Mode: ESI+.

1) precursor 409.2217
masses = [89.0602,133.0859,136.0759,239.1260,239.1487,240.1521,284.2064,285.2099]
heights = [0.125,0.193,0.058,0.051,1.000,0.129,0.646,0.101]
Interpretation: Fragments with one fitting formula: 136.0759 C8H10NO+, 89.0602 C4H9O2+. RT = 0.7 min

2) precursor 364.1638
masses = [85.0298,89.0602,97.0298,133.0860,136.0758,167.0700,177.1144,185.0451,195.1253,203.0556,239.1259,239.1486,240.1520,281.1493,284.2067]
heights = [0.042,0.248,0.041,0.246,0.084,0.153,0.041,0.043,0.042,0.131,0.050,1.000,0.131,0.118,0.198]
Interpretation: Precursor loses SO3 to 284.2067. Fragments with one fitting formula: 136.0758 C8H10NO+, 89.0602 C4H9O2+. Possible markers: 89.0602 (polyethylene glycol unit). RT = 0.7 min

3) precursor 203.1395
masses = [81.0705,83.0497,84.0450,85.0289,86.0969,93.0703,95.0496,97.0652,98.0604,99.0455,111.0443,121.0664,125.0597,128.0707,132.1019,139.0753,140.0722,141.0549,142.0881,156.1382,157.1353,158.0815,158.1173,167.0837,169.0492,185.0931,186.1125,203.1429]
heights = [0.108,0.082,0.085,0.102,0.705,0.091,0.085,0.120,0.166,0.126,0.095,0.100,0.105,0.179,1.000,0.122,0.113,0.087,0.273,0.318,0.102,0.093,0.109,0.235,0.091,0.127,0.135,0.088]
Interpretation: C9H19N2O3+; most likely C9H18N2O3 as [M+H]+. No structure assigned. Class: Carboxylic acids and derivatives. Estimated probability 0.79. RT = 0.7 min.
Structure candidates for C9H18N2O3 [M+H]+, most likely first: Ala-Leu, CC(C)CC(NC(=O)C(C)N)C(=O)O (0.22); Ala-Ile, CCC(C)C(NC(=O)C(C)N)C(=O)O (0.08); something else (0.70)
Assigned peaks: 186.1125: C9H16NO3+ (loss of NH3); 158.1173: C8H16NO2+ (loss of CH3NO); 158.0815: C7H12NO3+ (loss of C2H7N); 139.0753: C8H11O2+ (loss of CH8N2O); 132.1019: C6H14NO2+ (loss of C3H5NO); 128.0707: C6H10NO2+ (loss of C3H9NO); 125.0597: C7H9O2+ (loss of C2H10N2O); 111.0443: C6H7O2+ (loss of C3H12N2O); 98.0604: C5H8NO+; 97.0652: C6H9O+; 95.0496: C6H7O+; 93.0703: C7H9+; 86.0969: C5H12N+; 85.0289: C4H5O2+; 84.0450: C4H6NO+; 83.0497: C5H7O+; 81.0705: C6H9+

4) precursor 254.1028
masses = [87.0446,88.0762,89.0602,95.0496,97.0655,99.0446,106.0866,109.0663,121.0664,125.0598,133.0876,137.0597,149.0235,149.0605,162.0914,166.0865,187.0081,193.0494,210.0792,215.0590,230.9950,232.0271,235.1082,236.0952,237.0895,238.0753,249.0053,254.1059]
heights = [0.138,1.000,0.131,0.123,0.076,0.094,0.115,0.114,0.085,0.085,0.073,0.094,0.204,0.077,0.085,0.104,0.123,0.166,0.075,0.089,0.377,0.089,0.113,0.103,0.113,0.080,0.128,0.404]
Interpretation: Best ion formula, uncertain: C12H16NO5+. Estimated probability 0.83. RT = 0.8 min.
Assigned peaks: 193.0494: C10H9O4+ (loss of C2H7NO); 166.0865: C9H12NO2+ (loss of C3H4O3); 162.0914: C10H12NO+ (loss of C2H4O4); 149.0605: C9H9O2+; 149.0235: C8H5O3+; 137.0597: C8H9O2+; 125.0598: C7H9O2+; 106.0866: C4H12NO2+; 99.0446: C5H7O2+; 97.0655: C6H9O+; 95.0496: C6H7O+; 89.0602: C4H9O2+; 88.0762: C4H10NO+; 87.0446: C4H7O2+

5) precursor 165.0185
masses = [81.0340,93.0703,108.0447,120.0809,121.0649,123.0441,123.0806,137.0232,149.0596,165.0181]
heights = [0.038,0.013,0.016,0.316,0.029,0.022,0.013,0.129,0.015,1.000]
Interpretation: Precursor loses CO to 137.0232. RT = 0.8 min

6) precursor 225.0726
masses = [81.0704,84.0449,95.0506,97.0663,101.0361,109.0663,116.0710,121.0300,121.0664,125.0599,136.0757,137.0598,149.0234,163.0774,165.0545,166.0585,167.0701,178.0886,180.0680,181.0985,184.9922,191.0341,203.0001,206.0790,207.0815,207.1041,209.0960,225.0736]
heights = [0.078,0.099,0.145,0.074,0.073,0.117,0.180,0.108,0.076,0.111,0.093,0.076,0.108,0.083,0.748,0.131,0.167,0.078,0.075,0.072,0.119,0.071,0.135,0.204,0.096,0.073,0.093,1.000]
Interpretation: Best ion formula, uncertain: C9H14NaO5+. This ion alone may not settle the call. RT = 0.8 min

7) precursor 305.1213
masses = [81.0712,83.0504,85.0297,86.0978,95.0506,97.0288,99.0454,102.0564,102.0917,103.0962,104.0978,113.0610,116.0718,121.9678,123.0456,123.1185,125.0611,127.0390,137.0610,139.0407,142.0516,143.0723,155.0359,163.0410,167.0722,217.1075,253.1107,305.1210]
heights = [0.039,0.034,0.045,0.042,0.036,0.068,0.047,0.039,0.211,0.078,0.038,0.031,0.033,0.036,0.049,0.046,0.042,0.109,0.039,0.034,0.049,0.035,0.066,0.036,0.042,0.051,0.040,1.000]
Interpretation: Fragments with one fitting formula: 102.0917 C5H12NO+, 97.0288 C5H5O2+. RT = 0.8 min

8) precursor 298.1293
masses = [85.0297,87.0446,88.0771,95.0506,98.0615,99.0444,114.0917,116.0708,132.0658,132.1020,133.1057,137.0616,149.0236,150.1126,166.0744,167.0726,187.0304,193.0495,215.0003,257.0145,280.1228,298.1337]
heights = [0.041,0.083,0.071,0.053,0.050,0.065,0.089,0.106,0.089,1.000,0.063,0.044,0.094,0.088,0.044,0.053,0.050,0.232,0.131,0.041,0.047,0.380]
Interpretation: Tentatively 2-[2-[bis(2-hydroxyethyl)amino]ethoxycarbonyl]benzoic acid, O=C(O)c1ccccc1C(=O)OCCN(CCO)CCO (C14H19NO6, [M+H]+). Estimated probability 0.64. RT = 0.8 min.
Structure candidates for C14H19NO6 [M+H]+, most likely first: 2-[2-[bis(2-hydroxyethyl)amino]ethoxycarbonyl]benzoic acid, O=C(O)c1ccccc1C(=O)OCCN(CCO)CCO (0.64); something else (0.36)
Assigned peaks: 193.0495: C10H9O4+; 150.1126: C6H16NO3+; 149.0236: C8H5O3+; 132.1020: C6H14NO2+; 132.0658: C5H10NO3+; 116.0708: C5H10NO2+; 114.0917: C6H12NO+; 99.0444: C5H7O2+; 87.0446: C4H7O2+

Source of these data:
Source given for the study: environmental samples
Instrument: Q-Exactive
Preparation in this study: Swabs of environmental surfaces, extracted and analysed by untargeted LC-MS/MS on a Q-Exactive.
This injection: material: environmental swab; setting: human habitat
Data set: MS Human Habitat Group 2
